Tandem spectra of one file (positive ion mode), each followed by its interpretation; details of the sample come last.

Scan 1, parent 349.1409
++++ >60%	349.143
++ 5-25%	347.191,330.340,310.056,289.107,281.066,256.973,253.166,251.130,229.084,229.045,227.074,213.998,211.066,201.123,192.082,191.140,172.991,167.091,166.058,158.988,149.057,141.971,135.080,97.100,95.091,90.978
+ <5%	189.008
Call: Best ion formula, uncertain: C20H22NaO4+. Another ion of the same compound would help confirm this. Elutes at 11.0 min.

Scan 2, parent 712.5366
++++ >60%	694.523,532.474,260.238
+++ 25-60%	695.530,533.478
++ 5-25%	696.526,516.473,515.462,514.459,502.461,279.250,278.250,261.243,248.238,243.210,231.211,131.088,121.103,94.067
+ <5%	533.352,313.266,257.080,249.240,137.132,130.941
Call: Tentatively the lipid HexCer 34:3;O3 (C40H73NO9, [M+H]+). Confidence 0.57. Elutes at 11.0 min.
Peak formulas, by exact mass: 533.478: C31H65O6+; 532.474: C34H62NO3+; 515.462: C38H59+; 502.461: C33H60NO2+; 260.238: C18H30N+; 248.238: C17H30N+; 243.210: C18H27+; 231.211: C17H27+; 137.132: C10H17+

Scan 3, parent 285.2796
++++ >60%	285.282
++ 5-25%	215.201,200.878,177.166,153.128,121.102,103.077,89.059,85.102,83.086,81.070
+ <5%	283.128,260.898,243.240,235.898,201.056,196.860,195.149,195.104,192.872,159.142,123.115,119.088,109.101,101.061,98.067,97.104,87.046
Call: By mass alone: 85.102 C6H13+, 83.086 C6H11+, 81.070 C6H9+. No confident formula. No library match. Elutes at 10.9 min.

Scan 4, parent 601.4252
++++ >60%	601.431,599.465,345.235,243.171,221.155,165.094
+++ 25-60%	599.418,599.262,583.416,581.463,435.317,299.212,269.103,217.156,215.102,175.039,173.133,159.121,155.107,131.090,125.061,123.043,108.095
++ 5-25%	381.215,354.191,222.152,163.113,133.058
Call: Precursor loses H2O to 583.416. By mass alone: 173.133 C13H17+, 155.107 C9H15O2+. No confident formula. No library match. Elutes at 10.7 min.

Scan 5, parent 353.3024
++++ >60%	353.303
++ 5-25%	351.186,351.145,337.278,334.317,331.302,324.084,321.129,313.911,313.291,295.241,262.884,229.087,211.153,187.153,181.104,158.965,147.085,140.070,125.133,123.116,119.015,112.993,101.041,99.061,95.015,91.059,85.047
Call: By mass alone: 140.070 C7H10NO2+, 125.133 C9H17+. No confident formula. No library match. Elutes at 10.6 min.

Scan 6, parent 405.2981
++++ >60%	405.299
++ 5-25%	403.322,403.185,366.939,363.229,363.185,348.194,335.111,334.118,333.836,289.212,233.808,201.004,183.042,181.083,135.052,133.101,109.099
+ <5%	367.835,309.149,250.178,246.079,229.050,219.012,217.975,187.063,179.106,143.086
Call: By mass alone: 143.086 C11H11+, 133.101 C10H13+. No confident formula. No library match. Elutes at 10.7 min.

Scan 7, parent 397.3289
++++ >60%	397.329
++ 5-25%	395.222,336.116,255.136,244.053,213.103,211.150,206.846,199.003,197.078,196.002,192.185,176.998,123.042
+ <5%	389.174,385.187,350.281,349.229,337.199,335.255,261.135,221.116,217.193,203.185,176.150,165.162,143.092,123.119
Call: Best ion formula, uncertain: C22H46NaO4+. Another ion of the same compound would help confirm this. Elutes at 10.6 min.

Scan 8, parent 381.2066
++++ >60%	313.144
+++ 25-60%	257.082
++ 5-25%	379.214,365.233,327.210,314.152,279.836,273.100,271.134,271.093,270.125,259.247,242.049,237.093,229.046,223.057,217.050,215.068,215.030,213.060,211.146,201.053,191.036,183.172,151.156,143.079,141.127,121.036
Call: Likely formula C24H28O4 ([M+H]+, ion C24H29O4+). Confidence 0.70. Elutes at 10.7 min.
Peak formulas, by exact mass: 314.152: C19H22O4+•; 313.144: C19H21O4+ loss of C5H8; 257.082: C15H13O4+; 217.050: C12H9O4+; 141.127: C9H17O+
Ranked candidates for C24H28O4 [M+H]+: Kinocoumarin, C=CC(C)(C)C1=Cc2c(c(C(C)(C)C=C)c3oc(=O)ccc3c2O)OC1(C)C 10%; C=CC(C)(CCC=C(C)C)c1c2c(c(O)c3ccc(=O)oc13)C=CC(C)(C)O2 9%; Ponfolin, C=CC(C)(C)Oc1c2c(c(C(C)(C)C=C)c3oc(=O)ccc13)OC(C)(C)C=C2 6%; not listed 75%

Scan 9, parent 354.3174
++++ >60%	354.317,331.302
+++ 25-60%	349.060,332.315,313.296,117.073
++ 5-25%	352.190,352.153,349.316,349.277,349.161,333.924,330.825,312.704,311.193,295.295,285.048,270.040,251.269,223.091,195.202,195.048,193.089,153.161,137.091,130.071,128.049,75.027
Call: By mass alone: 128.049 C9H6N+. No confident formula. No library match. Elutes at 10.7 min.

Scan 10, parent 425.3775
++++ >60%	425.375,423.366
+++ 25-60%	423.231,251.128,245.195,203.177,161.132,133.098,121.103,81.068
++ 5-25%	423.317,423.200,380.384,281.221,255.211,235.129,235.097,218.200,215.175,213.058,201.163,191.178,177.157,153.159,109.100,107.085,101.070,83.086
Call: By mass alone: 161.132 C12H17+, 83.086 C6H11+. No confident formula. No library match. Elutes at 10.7 min.

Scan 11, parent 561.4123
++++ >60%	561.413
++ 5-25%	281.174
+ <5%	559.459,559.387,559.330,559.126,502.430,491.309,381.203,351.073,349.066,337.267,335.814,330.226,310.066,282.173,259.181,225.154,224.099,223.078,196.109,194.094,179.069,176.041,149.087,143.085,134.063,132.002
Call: Best ion formula, uncertain: C32H58NaO6+. Another ion of the same compound would help confirm this. Elutes at 10.8 min.

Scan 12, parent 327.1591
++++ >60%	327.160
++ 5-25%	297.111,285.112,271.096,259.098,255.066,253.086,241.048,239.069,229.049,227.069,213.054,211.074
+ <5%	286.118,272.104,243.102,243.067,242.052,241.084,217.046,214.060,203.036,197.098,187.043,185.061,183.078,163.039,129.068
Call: Likely formula C20H22O4 ([M+H]+, ion C20H23O4+). Elutes at 10.8 min.

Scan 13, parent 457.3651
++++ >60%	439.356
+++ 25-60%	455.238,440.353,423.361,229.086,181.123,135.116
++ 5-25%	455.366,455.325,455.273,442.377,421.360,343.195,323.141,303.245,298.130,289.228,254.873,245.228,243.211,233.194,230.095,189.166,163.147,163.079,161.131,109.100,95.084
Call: No confident formula. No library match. Elutes at 10.8 min.

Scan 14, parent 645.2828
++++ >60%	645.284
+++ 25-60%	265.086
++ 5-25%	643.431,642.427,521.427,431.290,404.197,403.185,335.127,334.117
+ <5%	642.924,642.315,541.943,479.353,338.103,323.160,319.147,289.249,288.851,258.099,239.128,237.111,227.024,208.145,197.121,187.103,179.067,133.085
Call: The ion is C39H42NaO7+. A better scan would help confirm this. Elutes at 10.9 min.

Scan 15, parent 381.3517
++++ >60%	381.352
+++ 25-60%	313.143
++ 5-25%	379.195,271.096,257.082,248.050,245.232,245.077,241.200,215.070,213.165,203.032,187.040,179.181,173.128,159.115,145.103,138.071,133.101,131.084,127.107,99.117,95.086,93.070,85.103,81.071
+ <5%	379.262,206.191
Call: Best ion formula, uncertain: C28H45+. A better scan would help confirm this. Elutes at 10.8 min.

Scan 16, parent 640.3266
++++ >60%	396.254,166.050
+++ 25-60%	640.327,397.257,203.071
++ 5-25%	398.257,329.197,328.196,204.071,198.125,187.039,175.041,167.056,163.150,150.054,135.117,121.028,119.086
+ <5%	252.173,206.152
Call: Best ion formula, uncertain: C39H46NO7+. Another ion of the same compound would help confirm this. Confidence 0.58. Elutes at 10.7 min.
Peak formulas, by exact mass: 640.327: C39H46NO7+ (precursor); 396.254: C25H34NO3+; 329.197: C17H29O6+; 203.071: C12H11O3+; 187.039: C11H7O3+; 167.056: C5H11O6+; 166.050: C8H8NO3+; 150.054: C8H8NO2+; 135.117: C10H15+; 121.028: C7H5O2+; 119.086: C9H11+

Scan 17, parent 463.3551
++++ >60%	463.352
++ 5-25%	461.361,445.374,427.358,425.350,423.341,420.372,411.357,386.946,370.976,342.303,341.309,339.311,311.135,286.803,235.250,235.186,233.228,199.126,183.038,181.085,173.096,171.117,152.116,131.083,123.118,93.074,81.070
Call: By mass alone: 171.117 C13H15+, 81.070 C6H9+. No confident formula. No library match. Elutes at 10.7 min.

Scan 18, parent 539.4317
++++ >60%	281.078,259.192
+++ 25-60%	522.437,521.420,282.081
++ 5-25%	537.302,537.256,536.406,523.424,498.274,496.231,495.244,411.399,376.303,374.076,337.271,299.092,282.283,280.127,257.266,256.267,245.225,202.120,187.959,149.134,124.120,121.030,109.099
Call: Best ion formula, uncertain: C32H59O6+. A better scan would help confirm this. Elutes at 10.9 min.

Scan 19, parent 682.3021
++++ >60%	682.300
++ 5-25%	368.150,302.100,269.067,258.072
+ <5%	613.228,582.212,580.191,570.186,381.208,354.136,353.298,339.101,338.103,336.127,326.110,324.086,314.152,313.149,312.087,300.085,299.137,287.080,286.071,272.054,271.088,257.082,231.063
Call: Likely formula C40H43NO9 ([M+H]+, ion C40H44NO9+). Confidence 0.72. Elutes at 10.6 min.
Peak formulas, by exact mass: 682.300: C40H44NO9+ (precursor); 582.212: C34H32NO8+; 381.208: C27H27NO+•; 368.150: C21H22NO5+; 339.101: C23H15O3+; 338.103: C19H16NO5+; 326.110: C26H14+•; 324.086: C18H14NO5+; 314.152: C19H22O4+•; 313.149: C12H25O9+; 312.087: C17H14NO5+; 302.100: C13H18O8+•; 300.085: C13H16O8+•; 299.137: C14H21NO6+•; 287.080: C15H13NO5+•; 286.071: C15H12NO5+; 269.067: C12H13O7+; 257.082: C15H13O4+
Ranked candidates for C40H43NO9 [M+H]+: C=CC(C)(C)c1cc2c(O)c3c(c(C(C)(C)C=C)c2oc1=O)OC(C)(C)CC3c1c(OC)cc(O)c2c(=O)c3ccc(OC)c(OC)c3[nH]c12 31%; not listed 69%

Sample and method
Organism: Citrus sinensis
Instrument: maXis 4G
Preparation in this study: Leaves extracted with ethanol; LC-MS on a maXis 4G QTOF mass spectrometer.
Material: leaf
Extract: ethanol
Method: maXis 4G LC-MS
Study: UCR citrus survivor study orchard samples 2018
